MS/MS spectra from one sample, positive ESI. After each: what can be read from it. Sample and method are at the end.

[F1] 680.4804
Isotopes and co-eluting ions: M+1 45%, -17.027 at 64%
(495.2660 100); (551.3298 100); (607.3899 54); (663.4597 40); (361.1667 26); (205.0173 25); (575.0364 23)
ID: The ion is C42H67NO4P+. Observed at 996 s. Energy setting: 30.

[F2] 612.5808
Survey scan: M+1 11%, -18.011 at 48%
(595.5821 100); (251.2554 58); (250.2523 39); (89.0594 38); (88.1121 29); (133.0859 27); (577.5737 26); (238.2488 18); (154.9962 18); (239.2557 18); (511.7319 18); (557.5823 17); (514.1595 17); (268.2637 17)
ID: By mass alone: 133.0859 C6H13O3+, 89.0594 C4H9O2+, 88.1121 C5H14N+. Commonly read as 133.0859 (polyethylene glycol unit), 89.0594 (polyethylene glycol unit), though other structures fit. No formula scored well. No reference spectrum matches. Observed at 996 s. Energy setting: 30.

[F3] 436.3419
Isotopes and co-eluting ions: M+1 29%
(149.0231 100) (C8H5O3+); (167.0340 20) (C8H7O4+); (71.0853 15) (C5H11+); (365.4130 11); (255.9639 11); (66.0020 10)
ID: C26H46NO4+; most likely C26H42O4 as [M+NH4]+. No structure assigned. Estimated probability 0.92. Observed at 997 s. Energy setting: 30.
Chance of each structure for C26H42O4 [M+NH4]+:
Dinonyl phthalate, CCCCCCCCCOC(=O)c1ccccc1C(=O)OCCCCCCCCC, p=11%
Octyl decyl phthalate, CCCCCCCCCCOC(=O)c1ccccc1C(=O)OCCCCCCCC, p=5%
1-O-heptyl 2-O-undecyl benzene-1,2-dicarboxylate, CCCCCCCCCCCOC(=O)c1ccccc1C(=O)OCCCCCCC, p=4%
bis(2-ethylheptyl) benzene-1,2-dicarboxylate, CCCCCC(CC)COC(=O)c1ccccc1C(=O)OCC(CC)CCCCC, p=3%
none of these, p=77%

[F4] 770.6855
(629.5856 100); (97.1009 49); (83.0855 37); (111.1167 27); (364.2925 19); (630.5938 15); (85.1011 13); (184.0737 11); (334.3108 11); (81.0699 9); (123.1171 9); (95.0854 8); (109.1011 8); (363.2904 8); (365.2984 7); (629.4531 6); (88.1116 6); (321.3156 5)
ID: By mass alone: 123.1171 C9H15+, 111.1167 C8H15+, 109.1011 C8H13+, 97.1009 C7H13+, 95.0854 C7H11+, 88.1116 C5H14N+, 85.1011 C6H13+, 83.0855 C6H11+, 81.0699 C6H9+. No formula scored well. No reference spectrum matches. The spectrum may be mixed. Observed at 997 s. Energy setting: 30.

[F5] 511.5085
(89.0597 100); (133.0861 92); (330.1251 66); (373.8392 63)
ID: C33H67O3+; most likely C33H66O3 as [M+H]+. No structure assigned. This scan alone may not settle the call. Estimated probability 0.72. Observed at 998 s. Energy setting: 30.

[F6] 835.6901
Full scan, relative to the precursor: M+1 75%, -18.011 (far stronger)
(184.0731 100) (C5H15NO4P+); (692.2114 5); (299.2722 4) (C22H35+); (619.9227 4); (264.9459 3)
ID: Tentative composition C46H96N2O8P+. Estimated probability 0.72. Observed at 998 s. Energy setting: 30.

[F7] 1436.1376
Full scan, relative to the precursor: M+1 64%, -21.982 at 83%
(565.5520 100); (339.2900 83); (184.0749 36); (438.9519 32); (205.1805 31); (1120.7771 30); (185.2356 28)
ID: Tentative composition C80H161N2O14P2+. Another ion of the same compound would help confirm this. Observed at 998 s. Energy setting: 30.

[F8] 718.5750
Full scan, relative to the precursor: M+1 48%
(577.5526 100) (C38H73O3+); (85.1010 82) (C6H13+); (339.9895 48); (175.8479 47); (140.1710 43); (99.1066 42)
ID: Tentative composition C40H81NO7P+. Estimated probability 0.54. Observed at 998 s. Energy setting: 30.

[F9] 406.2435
(97.1010 100) (C7H13+); (57.0698 77) (C4H9+); (111.1169 62) (C8H15+); (83.0854 60) (C6H11+); (71.0856 58) (C5H11+); (85.1009 48) (C6H13+); (354.3532 43)
ID: Tentative composition C19H36NO8+. This scan alone may not settle the call. Estimated probability 0.75. The spectrum may be mixed. Observed at 998 s. Energy setting: 30.

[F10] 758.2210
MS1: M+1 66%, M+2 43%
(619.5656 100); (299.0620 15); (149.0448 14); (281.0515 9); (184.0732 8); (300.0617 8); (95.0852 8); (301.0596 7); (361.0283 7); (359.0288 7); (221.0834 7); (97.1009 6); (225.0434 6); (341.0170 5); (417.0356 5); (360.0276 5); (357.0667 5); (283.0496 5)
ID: Reads as siloxane background ion. This scan alone may not settle the call. Estimated probability 0.93. Observed at 999 s. Energy setting: 30.

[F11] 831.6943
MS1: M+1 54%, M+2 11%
(102.1275 100) (C6H16N+); (184.0729 28) (C5H15NO4P+); (339.2887 19) (C21H39O3+); (185.0770 9); (392.2946 5) (C27H38NO+); (186.0780 4); (390.2852 4); (97.1015 4); (252.1261 4)
ID: Tentative composition C47H96N2O7P+. Another ion of the same compound would help confirm this. Estimated probability 0.53. Observed at 999 s. Energy setting: 30.

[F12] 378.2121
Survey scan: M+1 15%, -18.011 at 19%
(97.0652 100) (C6H9O+); (99.0441 98) (C5H7O2+); (88.1128 86); (190.9321 84); (57.0334 83) (C3H5O+); (260.2615 81)
ID: The ion is C17H32NO8+. This scan alone may not settle the call. Estimated probability 0.91. Observed at 999 s. Energy setting: 30.

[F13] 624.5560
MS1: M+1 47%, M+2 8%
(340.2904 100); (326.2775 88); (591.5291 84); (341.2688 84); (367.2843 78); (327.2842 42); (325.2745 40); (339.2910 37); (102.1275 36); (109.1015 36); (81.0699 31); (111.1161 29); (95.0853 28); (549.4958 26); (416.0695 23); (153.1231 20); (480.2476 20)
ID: The ion is C38H74NO5+. Observed at 999 s. Energy setting: 30.

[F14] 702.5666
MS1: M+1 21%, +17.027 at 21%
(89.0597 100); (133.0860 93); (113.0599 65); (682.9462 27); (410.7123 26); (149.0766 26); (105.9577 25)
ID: By mass alone: 133.0860 C6H13O3+, 113.0599 C6H9O2+, 89.0597 C4H9O2+. Commonly read as 133.0860 (polyethylene glycol unit), 89.0597 (polyethylene glycol unit), though other structures fit. No formula scored well. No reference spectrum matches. Observed at 999 s. Energy setting: 30.

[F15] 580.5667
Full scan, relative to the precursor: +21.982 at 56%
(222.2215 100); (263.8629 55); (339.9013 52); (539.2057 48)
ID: The ion is C37H74NO3+. This scan alone may not settle the call. Much of the strong signal is not assigned to this ion. Observed at 999 s. Energy setting: 30.

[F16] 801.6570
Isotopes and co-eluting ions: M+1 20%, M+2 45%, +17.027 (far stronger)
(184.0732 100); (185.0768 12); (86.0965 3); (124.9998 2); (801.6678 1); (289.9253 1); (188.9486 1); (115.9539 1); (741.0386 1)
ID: Likely the lipid PC O-38:2 (C46H90NO7P, [M+H]+). What was isolated is the M+1 isotope of that ion. Estimated probability 0.83. Observed at 999 s. Energy setting: 30.

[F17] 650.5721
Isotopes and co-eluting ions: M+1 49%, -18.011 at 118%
(351.2903 100); (353.3079 87) (C25H39N+•); (615.5344 77) (C40H71O4+ loss of H2O + NH3); (337.2765 60) (C24H35N+•); (339.2889 56) (C21H39O3+); (311.9696 42); (235.9109 36)
ID: The ion is C40H76NO5+. Likely class: Glycerolipids. Estimated probability 0.99. Observed at 999 s. Energy setting: 30.

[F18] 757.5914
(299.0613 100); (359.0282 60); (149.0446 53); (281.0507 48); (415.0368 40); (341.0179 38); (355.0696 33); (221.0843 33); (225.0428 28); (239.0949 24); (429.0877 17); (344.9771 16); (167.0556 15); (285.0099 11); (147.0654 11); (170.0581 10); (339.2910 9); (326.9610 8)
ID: By mass alone: 167.0556 C6H7N4O2+, 149.0446 C5H9O5+. No formula scored well. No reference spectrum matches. The spectrum may be mixed. Observed at 999 s. Energy setting: 30.

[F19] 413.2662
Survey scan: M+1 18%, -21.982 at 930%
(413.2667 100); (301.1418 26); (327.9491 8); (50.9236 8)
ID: The ion is C24H38NaO4+. This scan alone may not settle the call. Observed at 1000 s. Energy setting: 30.

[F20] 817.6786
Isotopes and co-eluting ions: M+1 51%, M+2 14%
(184.0733 100) (C5H15NO4P+); (86.0962 3); (124.9995 2); (104.1066 1); (88.1119 1); (185.0763 1); (339.2892 1)
ID: Tentative composition C46H94N2O7P+. Another ion of the same compound would help confirm this. Estimated probability 0.79. Observed at 1000 s. Energy setting: 30.

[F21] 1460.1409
(339.2889 100) (C21H39O3+); (392.2922 28) (C20H43NO4P+); (589.5549 9); (307.2991 9) (C21H39O+); (294.3163 4); (340.2929 4); (265.2524 3); (247.2419 2); (466.3274 2); (308.2974 2); (712.5610 1); (289.2898 1); (393.2941 1)
ID: Likely the lipid PE O-36:2 (C41H80NO7P, [2M+H]+). Another ion of the same compound would help confirm this. Estimated probability 0.86. Observed at 1000 s. Energy setting: 30.

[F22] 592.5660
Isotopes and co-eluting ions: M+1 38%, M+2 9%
(250.2528 100) (C17H32N+); (236.2370 84) (C16H30N+); (222.2208 24) (C15H28N+); (238.2524 22) (C16H32N+); (224.2374 22) (C15H30N+); (268.2633 17) (C17H34NO+); (254.2478 16) (C16H32NO+); (574.5568 13); (592.5720 6) (precursor); (562.5536 5) (C37H72NO2+ loss of CH2O); (95.0857 5) (C7H11+); (210.2224 4); (236.2672 4); (135.1169 3); (121.1013 3); (240.2334 3); (81.0696 3); (369.1692 3)
ID: A weak lead: Cer 38:2;O2, C38H73NO3, [M+H]+. Estimated probability 0.55. Observed at 1000 s. Energy setting: 30.

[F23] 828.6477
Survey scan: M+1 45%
(184.0731 100) (C5H15NO4P+); (197.0806 2); (124.9999 2); (828.6428 2) (precursor)
ID: C47H91NO8P+; most likely C47H90NO8P as [M+H]+. No structure assigned. Likely class: Glycerophospholipids. Estimated probability 0.74. Observed at 1000 s. Energy setting: 30.

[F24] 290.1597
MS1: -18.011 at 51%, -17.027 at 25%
(169.0856 100) (C9H13O3+); (127.0750 84) (C7H11O2+); (242.2487 56); (167.0155 49); (227.1266 44) (C12H19O4+ loss of CH5NO2); (132.8546 39); (140.0560 39); (89.0854 39); (101.0593 39) (C5H9O2+)
ID: The ion is C13H24NO6+. This scan alone may not settle the call. Estimated probability 0.93. Observed at 1000 s. Energy setting: 30.

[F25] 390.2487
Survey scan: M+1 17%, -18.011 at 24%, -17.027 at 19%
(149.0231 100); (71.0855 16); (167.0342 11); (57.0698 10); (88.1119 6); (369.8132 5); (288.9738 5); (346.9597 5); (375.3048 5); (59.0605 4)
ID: By mass alone: 88.1119 C5H14N+, 71.0855 C5H11+, 57.0698 C4H9+. No formula scored well. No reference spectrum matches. Observed at 1001 s. Energy setting: 30.

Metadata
Organism: Caenorhabditis elegans
MS platform: Thermo Orbitrap ID-X Tribrid
Study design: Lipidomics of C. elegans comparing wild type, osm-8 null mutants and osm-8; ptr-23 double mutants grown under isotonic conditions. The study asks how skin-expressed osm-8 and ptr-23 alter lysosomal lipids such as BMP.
Sample: time: day 1 adult; medium: NGM plates with OP50, 51 mM NaCl; genotype: wild type; material: whole worms (day 1 adults); method: positive mode lipidomics, C18
Data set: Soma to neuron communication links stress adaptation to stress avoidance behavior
